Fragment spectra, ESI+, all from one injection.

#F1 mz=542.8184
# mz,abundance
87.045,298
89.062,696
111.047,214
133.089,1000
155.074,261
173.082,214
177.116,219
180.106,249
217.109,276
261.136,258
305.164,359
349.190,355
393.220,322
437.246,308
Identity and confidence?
Fragments with one fitting formula: 87.045 C4H7O2+. Retention 4.1 min.

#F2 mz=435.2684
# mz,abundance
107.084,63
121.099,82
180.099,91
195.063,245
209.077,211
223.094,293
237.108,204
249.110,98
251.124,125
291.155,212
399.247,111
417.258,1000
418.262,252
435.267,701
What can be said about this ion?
Losses from the precursor: H2O to 417.258, 2 H2O to 399.247. Formula candidates: C20H39N2O8+ (94% of fragment height); C23H40NaO6+ (87% of fragment height). If right, neutral C20H38N2O8, [M+H]+. Under C20H39N2O8+: fragments: 417.258 C20H37N2O7+, 399.247 C20H35N2O6+, 291.155 C12H23N2O6+, 251.124 C9H19N2O6+, 249.110 C9H17N2O6+, 237.108 C8H17N2O6+, 209.077 C6H13N2O6+, 195.063 C10H11O4+, 121.099 C9H13+, 107.084 C8H11+. Retention 5.4 min.

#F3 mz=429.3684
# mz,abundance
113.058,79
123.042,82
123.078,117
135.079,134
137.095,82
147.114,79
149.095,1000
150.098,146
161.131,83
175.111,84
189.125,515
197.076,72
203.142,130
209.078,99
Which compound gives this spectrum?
Ion formula probably C29H49O2+. A better scan would help confirm this. Retention 6.4 min.
Candidates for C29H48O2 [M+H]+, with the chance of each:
- CC(C)=CCCC(C)CCCC(C)CCCC1(C)CCc2c(C)c(O)c(C)c(C)c2O1: 0.06
- Cc1cc(C)c2c(c1C)OC(C)(CCCC(C)CCCC(C)CCCC1(C)CO1)CC2 (in silico): 0.04
- none of these: 0.90
Assigned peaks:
- 113.058 C6H9O2+
- 123.042 C7H7O2+
- 135.079 C9H11O+
- 137.095 C9H13O+
- 149.095 C10H13O+
- 161.131 C12H17+
- 175.111 C12H15O+
- 189.125 C13H17O+
- 203.142 C14H19O+

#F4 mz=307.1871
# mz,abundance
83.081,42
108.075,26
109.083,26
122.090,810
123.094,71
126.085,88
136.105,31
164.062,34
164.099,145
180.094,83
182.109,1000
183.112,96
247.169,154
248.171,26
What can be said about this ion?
Ion formula probably C18H27O4+. This ion alone may not settle the call. Some main peaks are unassigned, so the spectrum may be mixed. Retention 4.7 min.

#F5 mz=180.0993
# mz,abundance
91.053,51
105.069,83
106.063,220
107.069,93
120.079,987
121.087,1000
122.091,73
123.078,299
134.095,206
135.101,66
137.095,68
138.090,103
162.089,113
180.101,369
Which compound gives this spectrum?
Losses from the precursor: H2O to 162.089, C2H2O to 138.090. Formula candidates: C8H15NNaO2+ (88% of fragment height). Retention 5.5 min.

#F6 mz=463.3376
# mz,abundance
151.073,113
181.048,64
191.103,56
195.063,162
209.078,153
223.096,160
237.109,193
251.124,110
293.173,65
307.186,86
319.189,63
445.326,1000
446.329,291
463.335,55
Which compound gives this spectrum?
Ion formula probably C28H47O5+. Retention 6.0 min.
Assigned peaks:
- 151.073 C9H11O2+
- 181.048 C9H9O4+
- 195.063 C10H11O4+
- 223.096 C12H15O4+
- 293.173 C17H25O4+
- 307.186 C18H27O4+
- 319.189 C19H27O4+
- 445.326 C28H45O4+ loss of H2O
- 463.335 C28H47O5+ precursor

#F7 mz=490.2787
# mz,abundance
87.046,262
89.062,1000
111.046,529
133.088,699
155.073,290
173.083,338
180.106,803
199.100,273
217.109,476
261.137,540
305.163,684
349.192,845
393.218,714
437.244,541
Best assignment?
No confident match or formula. Retention 4.0 min.

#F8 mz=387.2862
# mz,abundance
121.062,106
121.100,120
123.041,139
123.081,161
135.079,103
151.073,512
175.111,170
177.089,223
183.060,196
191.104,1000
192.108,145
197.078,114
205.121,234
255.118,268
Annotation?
Ion formula probably C25H39O3+. A better scan would help confirm this. Retention 7.4 min.
Candidates, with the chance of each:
- 11'-Carboxy-gamma-chromanol, Cc1c(O)cc2c(c1C)OC(C)(CCCC(C)CCCC(C)CCC(=O)O)CC2 as [M+H-H2O]+: 0.08
- CCCCCCCC=CCC1(C)CCc2c(C)c(OC(C)=O)c(C)c(C)c2O1 as [M+H]+: 0.07
- CC(=O)C(C)CCCC(C)=CCCC1(C)CCc2c(C)c(O)c(C)c(C)c2O1 as [M+H]+: 0.04
- none of these: 0.81
Assigned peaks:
- 121.100 C9H13+
- 135.079 C9H11O+
- 175.111 C12H15O+
- 177.089 C11H13O2+
- 191.104 C12H15O2+
- 205.121 C13H17O2+

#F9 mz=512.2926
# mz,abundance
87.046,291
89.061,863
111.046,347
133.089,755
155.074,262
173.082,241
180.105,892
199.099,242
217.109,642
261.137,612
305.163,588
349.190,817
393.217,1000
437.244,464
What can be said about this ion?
Fragments with one fitting formula: 89.061 C4H9O2+. Possible markers: 89.061 (polyethylene glycol unit). Retention 4.1 min.

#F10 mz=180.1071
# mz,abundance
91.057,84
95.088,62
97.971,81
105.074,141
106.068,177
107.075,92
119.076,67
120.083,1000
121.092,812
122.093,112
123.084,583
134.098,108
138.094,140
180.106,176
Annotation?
Losses from the precursor: C2H5NO2 to 105.074. Retention 4.4 min.

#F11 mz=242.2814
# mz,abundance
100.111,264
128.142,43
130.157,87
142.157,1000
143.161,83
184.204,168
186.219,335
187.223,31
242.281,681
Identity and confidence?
Likely Tetrabutylammonium, CCCC[N+](CCCC)(CCCC)CCCC (C16H36N, [M]+). A better scan would help confirm this. Retention 5.1 min.
Candidates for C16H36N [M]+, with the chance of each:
- Tetrabutylammonium, CCCC[N+](CCCC)(CCCC)CCCC: 0.72
- none of these: 0.28
Assigned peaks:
- 100.111 C6H14N+
- 128.142 C8H18N+
- 130.157 C8H20N+
- 142.157 C9H20N+
- 184.204 C12H26N+ loss of C4H10
- 186.219 C12H28N+ loss of C4H8
- 242.281 C16H36N+ precursor

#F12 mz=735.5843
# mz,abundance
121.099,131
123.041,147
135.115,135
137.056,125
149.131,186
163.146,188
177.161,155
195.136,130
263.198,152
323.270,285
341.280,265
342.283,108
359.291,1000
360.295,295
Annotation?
Ion formula probably C48H79O5+. This ion alone may not settle the call. Retention 6.8 min.
Assigned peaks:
- 135.115 C10H15+
- 149.131 C11H17+
- 163.146 C12H19+
- 195.136 C12H19O2+
- 263.198 C17H27O2+
- 323.270 C24H35+
- 341.280 C24H37O+
- 359.291 C24H39O2+

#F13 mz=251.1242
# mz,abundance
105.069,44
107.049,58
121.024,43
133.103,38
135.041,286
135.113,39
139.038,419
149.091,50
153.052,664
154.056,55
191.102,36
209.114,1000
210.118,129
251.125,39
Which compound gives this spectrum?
Losses from the precursor: C2H2O to 209.114. Retention 5.5 min.

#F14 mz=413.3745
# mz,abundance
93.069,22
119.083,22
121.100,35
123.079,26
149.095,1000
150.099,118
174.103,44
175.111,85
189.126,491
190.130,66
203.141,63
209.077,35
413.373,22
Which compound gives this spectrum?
[M+H-H2O]+ of C29H50O2; probably alpha-Tocopherol, Cc1c(C)c2c(c(C)c1O)CCC(C)(CCCC(C)CCCC(C)CCCC(C)C)O2 or a near isomer. Class: Prenol lipids. Retention 7.8 min.
Candidates, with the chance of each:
- alpha-Tocopherol, Cc1c(C)c2c(c(C)c1O)CCC(C)(CCCC(C)CCCC(C)CCCC(C)C)O2 as [M+H-H2O]+: 0.30
- 2,5,7,8-tetramethyl-2-(4,8,12-trimethyltridecyl)chromene, Cc1cc(C)c2c(c1C)OC(C)(CCCC(C)CCCC(C)CCCC(C)C)C=C2 as [M+H]+ (in silico): 0.04
- 2-hexadecyl-2,5,7,8-tetramethyl-3,4-dihydrochromen-6-ol, CCCCCCCCCCCCCCCCC1(C)CCc2c(C)c(O)c(C)c(C)c2O1 as [M+H-H2O]+: 0.03
- Cc1cc(C)c2c(c1C)OC(C)(CCCC(C)CCCC(C)CCCC(C)C)C(O)C2 as [M+H-H2O]+: 0.03
- Cc1c(C)c2c(c(C)c1O)CC(C)(CCCC(C)CCCC(C)CCCC(C)C)OC2 as [M+H-H2O]+: 0.03
- none of these: 0.57
Assigned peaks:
- 149.095 C10H13O+
- 175.111 C12H15O+
- 189.126 C13H17O+
- 203.141 C14H19O+
- 413.373 C29H49O+ precursor

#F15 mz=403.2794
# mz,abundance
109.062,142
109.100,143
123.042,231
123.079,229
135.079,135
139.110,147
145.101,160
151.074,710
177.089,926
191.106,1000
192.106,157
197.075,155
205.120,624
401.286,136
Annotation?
Unknown. Retention 6.3 min.

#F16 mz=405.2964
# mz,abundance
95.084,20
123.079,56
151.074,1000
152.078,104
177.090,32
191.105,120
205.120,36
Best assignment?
[M+H]+ of C25H40O4; a weak lead is 11'-Carboxy-gamma-chromanol, Cc1c(O)cc2c(c1C)OC(C)(CCCC(C)CCCC(C)CCC(=O)O)CC2 or something close to it. Class: Prenol lipids. Retention 7.4 min.
Candidates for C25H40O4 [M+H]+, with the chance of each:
- 11'-Carboxy-gamma-chromanol, Cc1c(O)cc2c(c1C)OC(C)(CCCC(C)CCCC(C)CCC(=O)O)CC2: 0.42
- none of these: 0.58
Assigned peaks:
- 151.074 C9H11O2+
- 191.105 C12H15O2+

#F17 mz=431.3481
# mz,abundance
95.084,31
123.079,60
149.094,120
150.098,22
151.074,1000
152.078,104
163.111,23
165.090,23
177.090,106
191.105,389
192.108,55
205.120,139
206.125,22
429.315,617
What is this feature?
Ion formula probably C28H47O3+. Class: Prenol lipids. Retention 6.9 min.
Candidates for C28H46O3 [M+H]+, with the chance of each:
- Cc1c(O)cc2c(c1C)OC(C)(CCCC(C)CCCC(C)CCCC(C)C=O)CC2 (in silico): 0.13
- Cc1c(O)cc2c(c1C)OC(C)(CCCC(C)CCCC(C)CCC1OC1(C)C)CC2 (in silico): 0.04
- none of these: 0.83
Assigned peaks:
- 149.094 C10H13O+
- 151.074 C9H11O2+
- 177.090 C11H13O2+
- 191.105 C12H15O2+
- 205.120 C13H17O2+

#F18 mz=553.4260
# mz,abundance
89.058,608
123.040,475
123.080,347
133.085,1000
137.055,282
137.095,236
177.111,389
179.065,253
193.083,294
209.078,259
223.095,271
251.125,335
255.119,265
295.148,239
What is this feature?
Ion formula probably C29H61O9+. A better scan would help confirm this. Retention 7.1 min.

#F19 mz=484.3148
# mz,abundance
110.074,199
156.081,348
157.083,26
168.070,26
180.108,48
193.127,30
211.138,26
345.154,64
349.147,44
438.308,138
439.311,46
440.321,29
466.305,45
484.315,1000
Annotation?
Losses from the precursor: H2O to 466.305, CH2O2 to 438.308. Fragments with one fitting formula: 156.081 C11H10N+. Retention 4.3 min.

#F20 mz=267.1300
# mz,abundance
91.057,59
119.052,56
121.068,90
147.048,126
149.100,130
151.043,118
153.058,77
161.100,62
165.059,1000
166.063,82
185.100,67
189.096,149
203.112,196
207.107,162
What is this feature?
Losses from the precursor: C2H4O2 to 207.107, CH2O2 + H2O to 203.112. Retention 4.3 min.

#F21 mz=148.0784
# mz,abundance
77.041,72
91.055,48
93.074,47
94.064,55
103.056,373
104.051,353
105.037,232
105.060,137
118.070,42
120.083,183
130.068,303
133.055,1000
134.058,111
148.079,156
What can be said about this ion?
C6H14NOS+; most likely C6H13NOS as [M+H]+. No structure assigned. Retention 4.0 min.
Assigned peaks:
- 77.041 C3H9S+ loss of C3H5NO
- 94.064 C6H8N+ loss of H6OS
- 103.056 C5H11S+ loss of CH3NO
- 104.051 C4H10NS+ loss of C2H4O
- 105.037 C4H9OS+ loss of C2H5N
- 118.070 C5H12NS+ loss of CH2O
- 120.083 C5H14NS+ loss of CO
- 130.068 C6H12NS+ loss of H2O
- 148.079 C6H14NOS+ precursor

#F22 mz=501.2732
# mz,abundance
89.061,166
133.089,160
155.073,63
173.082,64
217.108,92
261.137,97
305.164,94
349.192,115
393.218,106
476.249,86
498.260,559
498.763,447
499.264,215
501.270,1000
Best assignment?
Not annotated. Retention 4.0 min.

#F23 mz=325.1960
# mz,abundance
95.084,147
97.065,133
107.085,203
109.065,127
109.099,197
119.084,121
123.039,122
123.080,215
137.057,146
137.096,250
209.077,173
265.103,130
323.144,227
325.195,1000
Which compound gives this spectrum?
No annotation. Retention 7.2 min.

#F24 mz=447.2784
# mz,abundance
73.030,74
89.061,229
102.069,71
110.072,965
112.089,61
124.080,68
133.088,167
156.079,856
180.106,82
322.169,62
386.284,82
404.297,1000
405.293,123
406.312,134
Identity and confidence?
Fragments with one fitting formula: 89.061 C4H9O2+, 73.030 C3H5O2+. Possible markers: 89.061 (polyethylene glycol unit). Retention 4.5 min.

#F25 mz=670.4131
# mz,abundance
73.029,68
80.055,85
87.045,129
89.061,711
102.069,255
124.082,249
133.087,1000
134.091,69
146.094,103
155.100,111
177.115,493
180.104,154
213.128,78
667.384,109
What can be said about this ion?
Fragments with one fitting formula: 89.061 C4H9O2+, 87.045 C4H7O2+, 73.029 C3H5O2+. Possible markers: 89.061 (polyethylene glycol unit). Retention 4.5 min.

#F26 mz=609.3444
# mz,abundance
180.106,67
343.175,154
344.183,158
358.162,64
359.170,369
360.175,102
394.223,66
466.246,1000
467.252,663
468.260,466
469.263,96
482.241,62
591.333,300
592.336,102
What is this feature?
Losses from the precursor: H2O to 591.333. Formula candidates: C37H45N4O4+ (97% of fragment height). Retention 4.3 min.

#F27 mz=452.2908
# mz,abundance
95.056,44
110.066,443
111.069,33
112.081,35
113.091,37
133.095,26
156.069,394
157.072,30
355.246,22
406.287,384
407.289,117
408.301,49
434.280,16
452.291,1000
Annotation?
Losses from the precursor: CO2 to 408.301, CH2O2 to 406.287. Retention 4.7 min.

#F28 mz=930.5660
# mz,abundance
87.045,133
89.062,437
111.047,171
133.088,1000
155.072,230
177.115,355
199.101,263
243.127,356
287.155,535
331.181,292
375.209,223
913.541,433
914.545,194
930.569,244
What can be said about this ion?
Losses from the precursor: NH3 to 913.541. Fragments with one fitting formula: 87.045 C4H7O2+. Retention 4.0 min.

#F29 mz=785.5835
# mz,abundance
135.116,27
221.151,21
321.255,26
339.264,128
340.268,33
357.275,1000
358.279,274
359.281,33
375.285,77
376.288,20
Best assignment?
Composition C48H81O8+; not identified further. A better scan would help confirm this. Retention 5.6 min.
Candidates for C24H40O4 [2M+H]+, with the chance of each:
- Deoxycholic acid, CC(CCC(=O)O)C1CCC2C3CCC4CC(O)CCC4(C)C3CC(O)C12C: 0.30
- ChenoDeoxyCholic acid, CC(CCC(=O)O)C1CCC2C3C(O)CC4CC(O)CCC4(C)C3CCC12C: 0.12
- Hyodeoxycholic acid, CC(CCC(=O)O)C1CCC2C3CC(O)C4CC(O)CCC4(C)C3CCC12C: 0.05
- CC(CCC(=O)O)C1CCC2C3CCC4CC(O)CCC4(C)C3C(O)CC12C: 0.04
- 1beta,3alpha-Dihydroxy-5beta-cholan-24-oic Acid, CC(CCC(=O)O)C1CCC2C3CCC4CC(O)CC(O)C4(C)C3CCC12C: 0.03
- none of these: 0.46
Assigned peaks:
- 339.264 C24H35O+
- 357.275 C24H37O2+
- 375.285 C24H39O3+

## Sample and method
Organism: Homo sapiens
Instrument: maXis
Run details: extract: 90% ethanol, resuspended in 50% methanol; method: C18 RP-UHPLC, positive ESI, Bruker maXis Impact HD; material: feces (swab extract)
Title: feeding study
